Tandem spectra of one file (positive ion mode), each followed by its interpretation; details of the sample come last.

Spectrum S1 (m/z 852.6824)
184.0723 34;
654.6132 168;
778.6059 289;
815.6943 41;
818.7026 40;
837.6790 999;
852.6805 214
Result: Best ion formula, uncertain: C50H95NO7P+. A better scan would help confirm this. RT = 514 s

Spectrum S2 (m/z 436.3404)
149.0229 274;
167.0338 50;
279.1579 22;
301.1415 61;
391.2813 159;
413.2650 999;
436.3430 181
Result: Ion formula C26H46NO4+; adduct and structure open. A better scan would help confirm this. Some main peaks are unassigned, so the spectrum may be mixed. RT = 519 s

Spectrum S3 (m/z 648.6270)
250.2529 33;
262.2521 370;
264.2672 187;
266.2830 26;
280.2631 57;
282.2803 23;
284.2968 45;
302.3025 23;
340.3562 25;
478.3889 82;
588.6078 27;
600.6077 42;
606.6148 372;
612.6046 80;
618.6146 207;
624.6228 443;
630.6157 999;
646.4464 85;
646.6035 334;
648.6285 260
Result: Tentatively the lipid Cer 42:2;O2 (C42H81NO3, [M+H]+). Confidence 0.52. RT = 521 s.
Peak assignments: 262.2521 = C18H32N+; 264.2672 = C18H34N+; 280.2631 = C18H34NO+; 284.2968 = C18H38NO+; 600.6077 = C41H78NO+ loss of CH4O2; 606.6148 = C40H80NO2+ loss of C2H2O; 612.6046 = C42H78NO+ loss of 2 H2O; 618.6146 = C41H80NO2+ loss of CH2O; 630.6157 = C42H80NO2+ loss of H2O; 648.6285 = C42H82NO3+ (precursor)

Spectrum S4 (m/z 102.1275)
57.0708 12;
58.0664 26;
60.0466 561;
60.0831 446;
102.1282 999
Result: Best ion formula, uncertain: C6H16N+. RT = 526 s

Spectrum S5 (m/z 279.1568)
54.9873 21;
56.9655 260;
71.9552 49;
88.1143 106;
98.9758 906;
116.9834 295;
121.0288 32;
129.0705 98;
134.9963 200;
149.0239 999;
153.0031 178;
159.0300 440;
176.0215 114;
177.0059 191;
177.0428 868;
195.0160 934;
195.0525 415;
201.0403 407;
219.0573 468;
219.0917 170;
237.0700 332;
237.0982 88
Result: Ion formula C16H23O4+; adduct and structure open. A better scan would help confirm this. Some main peaks are unassigned, so the spectrum may be mixed. RT = 526 s

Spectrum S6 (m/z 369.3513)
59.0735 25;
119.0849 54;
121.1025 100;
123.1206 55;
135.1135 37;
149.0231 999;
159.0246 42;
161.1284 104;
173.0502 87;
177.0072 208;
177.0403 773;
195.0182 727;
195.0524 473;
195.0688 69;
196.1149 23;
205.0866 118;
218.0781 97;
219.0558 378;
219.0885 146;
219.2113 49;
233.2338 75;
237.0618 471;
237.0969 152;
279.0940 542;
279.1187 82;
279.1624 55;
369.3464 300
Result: Ion formula C27H45+; adduct and structure open. A better scan would help confirm this. Some main peaks are unassigned, so the spectrum may be mixed. RT = 544 s

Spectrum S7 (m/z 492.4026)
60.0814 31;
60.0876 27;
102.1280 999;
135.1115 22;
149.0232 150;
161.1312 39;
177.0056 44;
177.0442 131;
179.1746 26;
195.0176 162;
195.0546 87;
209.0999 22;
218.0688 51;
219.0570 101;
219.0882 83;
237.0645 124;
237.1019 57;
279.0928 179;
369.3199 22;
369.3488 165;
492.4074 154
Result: Best ion formula, uncertain: C30H54NO4+. A better scan would help confirm this. Confidence 0.80. RT = 544 s.
Peak assignments: 149.0232 = C8H5O3+; 369.3488 = C27H45+ loss of C3H9NO4; 492.4074 = C30H54NO4+ (precursor)

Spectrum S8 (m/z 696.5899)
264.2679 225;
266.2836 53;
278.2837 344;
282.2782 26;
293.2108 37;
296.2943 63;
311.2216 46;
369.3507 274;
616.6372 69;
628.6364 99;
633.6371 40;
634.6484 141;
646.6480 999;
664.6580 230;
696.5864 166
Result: Best ion formula, uncertain: C45H78NO4+. Some main peaks are unassigned, so the spectrum may be mixed. RT = 545 s

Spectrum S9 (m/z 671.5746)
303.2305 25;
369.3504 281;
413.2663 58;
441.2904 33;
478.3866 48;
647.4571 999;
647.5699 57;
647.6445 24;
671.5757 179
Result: Ion formula C47H75O2+; adduct and structure open. A better scan would help confirm this. Some main peaks are unassigned, so the spectrum may be mixed. RT = 550 s

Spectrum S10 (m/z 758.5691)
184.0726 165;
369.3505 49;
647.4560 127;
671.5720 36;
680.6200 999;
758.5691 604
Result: Best ion formula, uncertain: C42H81NO8P+. Some main peaks are unassigned, so the spectrum may be mixed. RT = 550 s

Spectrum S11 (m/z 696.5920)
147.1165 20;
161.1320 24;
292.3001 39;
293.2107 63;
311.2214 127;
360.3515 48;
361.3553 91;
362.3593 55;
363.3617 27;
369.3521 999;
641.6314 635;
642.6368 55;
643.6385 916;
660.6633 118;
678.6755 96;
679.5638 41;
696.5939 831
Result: Likely formula C45H74O4 ([M+NH4]+, ion C45H78NO4+). RT = 557 s

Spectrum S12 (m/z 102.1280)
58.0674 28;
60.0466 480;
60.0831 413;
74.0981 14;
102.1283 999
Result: Best ion formula, uncertain: C6H16N+. RT = 573 s

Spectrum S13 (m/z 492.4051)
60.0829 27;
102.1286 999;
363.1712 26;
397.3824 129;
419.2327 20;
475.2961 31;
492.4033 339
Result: Best ion formula, uncertain: C30H54NO4+. Confidence 0.74. RT = 679 s.
Peak assignments: 102.1286 = C6H16N+; 397.3824 = C29H49+ loss of CH5NO4; 492.4033 = C30H54NO4+ (precursor)

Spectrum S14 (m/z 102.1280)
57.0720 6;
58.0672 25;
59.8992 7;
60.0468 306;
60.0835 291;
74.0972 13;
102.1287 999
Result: Best ion formula, uncertain: C6H16N+. RT = 680 s

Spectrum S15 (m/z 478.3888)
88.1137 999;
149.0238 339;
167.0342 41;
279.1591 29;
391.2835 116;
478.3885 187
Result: Best ion formula, uncertain: C29H52NO4+. Some main peaks are unassigned, so the spectrum may be mixed. RT = 681 s

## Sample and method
Organism: Homo sapiens
Material: plasma
Dataset: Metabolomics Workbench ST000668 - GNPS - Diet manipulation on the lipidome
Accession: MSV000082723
